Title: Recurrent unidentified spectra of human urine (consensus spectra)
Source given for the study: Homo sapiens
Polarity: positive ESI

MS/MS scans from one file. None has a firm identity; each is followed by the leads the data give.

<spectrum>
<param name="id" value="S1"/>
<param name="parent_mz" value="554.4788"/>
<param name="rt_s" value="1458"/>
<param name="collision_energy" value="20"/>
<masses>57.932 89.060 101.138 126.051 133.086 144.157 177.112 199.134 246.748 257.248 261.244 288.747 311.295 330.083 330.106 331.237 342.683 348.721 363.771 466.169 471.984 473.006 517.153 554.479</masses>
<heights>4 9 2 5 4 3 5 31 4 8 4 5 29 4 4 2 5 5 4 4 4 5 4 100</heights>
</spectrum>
By mass alone: 133.086 C6H13O3+, 89.060 C4H9O2+.

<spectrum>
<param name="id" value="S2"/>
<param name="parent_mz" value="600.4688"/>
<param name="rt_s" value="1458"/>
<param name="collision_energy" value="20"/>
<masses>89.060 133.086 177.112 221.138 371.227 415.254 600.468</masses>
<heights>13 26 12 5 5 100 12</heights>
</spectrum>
Tentatively Polidocanol, CCCCCCCCCCCCOCCOCCOCCOCCOCCOCCOCCOCCOCCO or a related isomer (C30H62O10, [M+NH4]+). Class: Organooxygen compounds.
Peaks:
- 89.060: C4H9O2+
- 133.086: C6H13O3+
- 177.112: C8H17O4+
- 221.138: C10H21O5+
- 371.227: C16H35O9+
- 415.254: C18H39O10+
- 600.468: C30H66NO10+ precursor
Ranked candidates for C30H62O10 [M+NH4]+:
- 70% Polidocanol, CCCCCCCCCCCCOCCOCCOCCOCCOCCOCCOCCOCCOCCO
- 30% not listed

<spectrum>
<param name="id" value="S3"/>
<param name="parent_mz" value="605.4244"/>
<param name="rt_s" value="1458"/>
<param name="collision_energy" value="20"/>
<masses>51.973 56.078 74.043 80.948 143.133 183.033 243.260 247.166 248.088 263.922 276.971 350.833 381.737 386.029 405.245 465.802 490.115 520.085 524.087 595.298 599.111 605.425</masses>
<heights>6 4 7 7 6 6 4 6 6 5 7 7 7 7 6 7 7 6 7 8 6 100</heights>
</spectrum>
The ion is C30H62NaO10+. Another ion of the same compound would help confirm this.

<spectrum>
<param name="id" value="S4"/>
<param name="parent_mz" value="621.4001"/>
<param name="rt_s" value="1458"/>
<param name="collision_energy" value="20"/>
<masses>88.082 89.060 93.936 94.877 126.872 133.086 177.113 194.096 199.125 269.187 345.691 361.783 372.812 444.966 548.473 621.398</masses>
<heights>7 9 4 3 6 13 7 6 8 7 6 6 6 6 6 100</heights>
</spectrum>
The ion is C30H62KO10+. Another ion of the same compound would help confirm this.

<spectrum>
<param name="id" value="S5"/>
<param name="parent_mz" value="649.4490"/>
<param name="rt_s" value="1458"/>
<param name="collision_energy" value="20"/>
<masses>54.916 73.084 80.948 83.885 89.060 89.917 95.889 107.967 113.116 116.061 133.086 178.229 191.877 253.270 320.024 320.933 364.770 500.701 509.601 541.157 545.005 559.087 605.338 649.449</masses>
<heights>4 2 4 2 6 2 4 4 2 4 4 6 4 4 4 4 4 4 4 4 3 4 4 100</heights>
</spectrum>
Tentative composition C32H66NaO11+. Another ion of the same compound would help confirm this.

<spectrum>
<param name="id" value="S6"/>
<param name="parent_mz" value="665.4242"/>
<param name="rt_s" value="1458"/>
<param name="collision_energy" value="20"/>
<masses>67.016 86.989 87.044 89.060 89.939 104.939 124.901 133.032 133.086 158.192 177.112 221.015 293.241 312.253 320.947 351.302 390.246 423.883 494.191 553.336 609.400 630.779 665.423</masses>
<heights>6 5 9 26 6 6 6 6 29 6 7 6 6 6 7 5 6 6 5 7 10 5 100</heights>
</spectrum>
The ion is C32H66KO11+. Another ion of the same compound would help confirm this.

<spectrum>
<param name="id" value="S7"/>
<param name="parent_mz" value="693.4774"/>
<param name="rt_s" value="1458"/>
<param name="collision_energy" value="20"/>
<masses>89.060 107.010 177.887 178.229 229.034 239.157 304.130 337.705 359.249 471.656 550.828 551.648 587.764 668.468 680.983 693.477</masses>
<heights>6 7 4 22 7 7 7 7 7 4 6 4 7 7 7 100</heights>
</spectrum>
Tentative composition C34H70NaO12+. Another ion of the same compound would help confirm this.

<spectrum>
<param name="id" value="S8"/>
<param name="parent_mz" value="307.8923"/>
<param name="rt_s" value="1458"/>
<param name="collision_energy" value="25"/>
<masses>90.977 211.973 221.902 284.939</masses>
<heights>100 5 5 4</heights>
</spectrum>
Reads as inorganic or metal-containing ion.

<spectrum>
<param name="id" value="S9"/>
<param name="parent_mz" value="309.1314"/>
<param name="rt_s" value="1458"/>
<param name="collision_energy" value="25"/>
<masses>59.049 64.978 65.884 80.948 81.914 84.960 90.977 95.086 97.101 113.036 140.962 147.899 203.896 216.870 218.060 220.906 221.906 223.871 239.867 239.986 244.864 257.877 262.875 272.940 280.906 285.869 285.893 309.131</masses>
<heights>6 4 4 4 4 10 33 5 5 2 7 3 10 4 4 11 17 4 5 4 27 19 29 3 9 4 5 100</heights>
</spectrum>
By mass alone: 97.101 C7H13+, 95.086 C7H11+, 59.049 C3H7O+.

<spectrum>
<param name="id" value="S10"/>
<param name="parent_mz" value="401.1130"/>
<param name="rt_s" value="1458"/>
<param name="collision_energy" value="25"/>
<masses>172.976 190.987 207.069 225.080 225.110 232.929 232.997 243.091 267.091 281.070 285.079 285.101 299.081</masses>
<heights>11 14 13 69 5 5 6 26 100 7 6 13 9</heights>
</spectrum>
Mass differences fit C6H8O6 to 225.080. Tentative formulas, best first: C15H21N4O7S+, score 0.46.

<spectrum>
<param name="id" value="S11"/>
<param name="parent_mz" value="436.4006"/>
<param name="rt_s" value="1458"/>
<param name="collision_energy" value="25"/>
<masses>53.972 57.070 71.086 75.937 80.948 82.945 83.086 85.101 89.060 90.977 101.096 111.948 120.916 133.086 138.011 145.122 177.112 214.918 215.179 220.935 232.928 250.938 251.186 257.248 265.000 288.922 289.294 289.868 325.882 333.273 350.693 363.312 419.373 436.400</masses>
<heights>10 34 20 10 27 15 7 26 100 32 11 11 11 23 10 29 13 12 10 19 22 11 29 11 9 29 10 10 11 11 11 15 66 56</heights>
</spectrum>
Likely formula C24H50O5 ([M+NH4]+, ion C24H54NO5+).
Peaks:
- 57.070: C4H9+
- 71.086: C5H11+
- 83.086: C6H11+
- 85.101: C6H13+
- 101.096: C6H13O+
- 145.122: C8H17O2+
- 215.179: C16H23+
- 251.186: C12H27O5+
- 363.312: C20H43O5+
- 419.373: C24H51O5+
- 436.400: C24H54NO5+ precursor
Ranked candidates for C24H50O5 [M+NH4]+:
- 30% 2-[2-[2-(2-hexadecoxyethoxy)ethoxy]ethoxy]ethanol, CCCCCCCCCCCCCCCCOCCOCCOCCOCCO
- 12% 1-[2-[2-[2-(2-octoxyethoxy)ethoxy]ethoxy]ethoxy]octane, CCCCCCCCOCCOCCOCCOCCOCCCCCCCC
- 8% 1-[2-[2-[2-(2-butoxyethoxy)ethoxy]ethoxy]ethoxy]dodecane, CCCCCCCCCCCCOCCOCCOCCOCCOCCCC
- 50% not listed

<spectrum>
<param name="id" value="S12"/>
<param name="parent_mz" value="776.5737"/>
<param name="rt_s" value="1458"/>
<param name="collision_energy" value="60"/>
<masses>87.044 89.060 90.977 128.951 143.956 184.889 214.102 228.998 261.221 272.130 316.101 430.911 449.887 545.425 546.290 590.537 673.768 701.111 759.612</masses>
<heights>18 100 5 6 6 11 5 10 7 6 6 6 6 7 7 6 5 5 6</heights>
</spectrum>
By mass alone: 89.060 C4H9O2+, 87.044 C4H7O2+.

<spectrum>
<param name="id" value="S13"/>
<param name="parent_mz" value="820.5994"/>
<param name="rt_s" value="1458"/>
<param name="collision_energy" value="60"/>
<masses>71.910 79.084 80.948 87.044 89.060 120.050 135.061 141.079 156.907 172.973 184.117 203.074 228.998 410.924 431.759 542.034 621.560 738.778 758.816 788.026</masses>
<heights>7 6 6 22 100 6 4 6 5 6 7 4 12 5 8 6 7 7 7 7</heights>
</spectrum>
By mass alone: 89.060 C4H9O2+, 87.044 C4H7O2+.

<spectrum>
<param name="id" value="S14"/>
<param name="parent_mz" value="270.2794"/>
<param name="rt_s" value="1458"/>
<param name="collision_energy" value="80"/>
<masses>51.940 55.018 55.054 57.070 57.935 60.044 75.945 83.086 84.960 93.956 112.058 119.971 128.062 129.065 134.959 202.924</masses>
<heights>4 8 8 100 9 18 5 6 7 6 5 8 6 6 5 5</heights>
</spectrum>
Likely formula C17H35NO ([M+H]+, ion C17H36NO+).
Peaks:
- 55.018: C3H3O+
- 55.054: C4H7+
- 57.070: C4H9+
- 60.044: C2H6NO+
- 83.086: C6H11+
Ranked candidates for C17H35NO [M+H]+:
- 38% Capsi-amide, CC(=O)NCCCCCCCCCCCCC(C)C
- 4% 1-deoxymethyl-3-dehydrosphinganine, CCCCCCCCCCCCCCCC(=O)CN
- 58% not listed

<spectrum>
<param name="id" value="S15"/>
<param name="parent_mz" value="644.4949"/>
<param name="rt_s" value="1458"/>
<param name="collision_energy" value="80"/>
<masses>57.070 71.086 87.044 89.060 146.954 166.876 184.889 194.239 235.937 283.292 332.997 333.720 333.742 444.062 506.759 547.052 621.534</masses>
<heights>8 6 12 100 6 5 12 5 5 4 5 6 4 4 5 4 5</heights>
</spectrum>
Likely formula C32H66O11 ([M+NH4]+, ion C32H70NO11+).
Peaks:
- 57.070: C4H9+
- 71.086: C5H11+
- 87.044: C4H7O2+
- 89.060: C4H9O2+
Ranked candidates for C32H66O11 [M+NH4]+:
- 46% CCCCCCCCCCCCOCCOCCOCCOCCOCCOCCOCCOCCOCCOCCO
- 54% not listed
